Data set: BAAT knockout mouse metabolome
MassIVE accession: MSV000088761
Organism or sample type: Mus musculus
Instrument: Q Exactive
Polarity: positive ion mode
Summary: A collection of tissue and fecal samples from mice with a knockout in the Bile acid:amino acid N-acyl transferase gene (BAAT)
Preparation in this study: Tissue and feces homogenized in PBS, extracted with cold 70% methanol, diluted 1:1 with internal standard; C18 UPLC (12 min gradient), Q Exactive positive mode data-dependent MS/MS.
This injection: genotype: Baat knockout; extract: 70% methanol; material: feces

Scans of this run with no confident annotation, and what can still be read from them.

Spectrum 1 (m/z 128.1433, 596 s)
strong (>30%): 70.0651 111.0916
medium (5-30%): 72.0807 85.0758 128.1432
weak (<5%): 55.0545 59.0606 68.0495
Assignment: Ion C8H18N+, likely [M+H]+ of C8H17N; structure open. Some main peaks are unassigned, so the spectrum may be mixed.

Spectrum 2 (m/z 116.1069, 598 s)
strong (>30%): 72.0807 [C4H10N+ (C2H4O lost)] 73.0840 98.0963 [C6H12N+ (H2O lost)] 116.1069 [C6H14NO+ precursor]
medium (5-30%): 55.0544 [C4H7+ (C2H7NO lost)] 56.0578 70.0651 [C4H8N+ (C2H6O lost)] 71.0855 [C5H11+ (CH3NO lost)] 74.0963 [C4H12N+ (C2H2O lost)] 75.0997 81.0698 [C6H9+ (H2O + NH3 lost)] 91.0623 99.0996
weak (<5%): 57.0702 58.0653 72.0557 87.0871 98.0718
Assignment: The ion is C6H14NO+. Estimated probability 1.00.

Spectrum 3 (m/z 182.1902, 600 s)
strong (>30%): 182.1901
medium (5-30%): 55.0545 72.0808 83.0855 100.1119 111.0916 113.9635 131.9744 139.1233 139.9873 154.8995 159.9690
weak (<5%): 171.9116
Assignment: The ion is C12H24N+.

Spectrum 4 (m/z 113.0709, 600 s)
strong (>30%): 69.0447 [C3H5N2+ (C2H4O lost)] 70.0651 [C4H8N+ (HNCO lost)] 96.0807 113.0708 [C5H9N2O+ precursor]
medium (5-30%): 72.0807
weak (<5%): 53.0389 55.0544 [C4H7+ (CH2N2O lost)] 56.0496 [C3H6N+ (C2H3NO lost)] 58.0653 [C3H8N+ (C2HNO lost)] 79.0540 81.0573 91.0692
Assignment: Ion C5H9N2O+, likely [M+H]+ of C5H8N2O; structure open. Estimated probability 0.74.

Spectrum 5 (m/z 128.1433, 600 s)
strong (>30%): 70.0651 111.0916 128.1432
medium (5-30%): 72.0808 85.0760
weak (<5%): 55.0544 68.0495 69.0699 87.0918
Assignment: Ion C8H18N+, likely [M+H]+ of C8H17N; structure open. Some main peaks are unassigned, so the spectrum may be mixed.
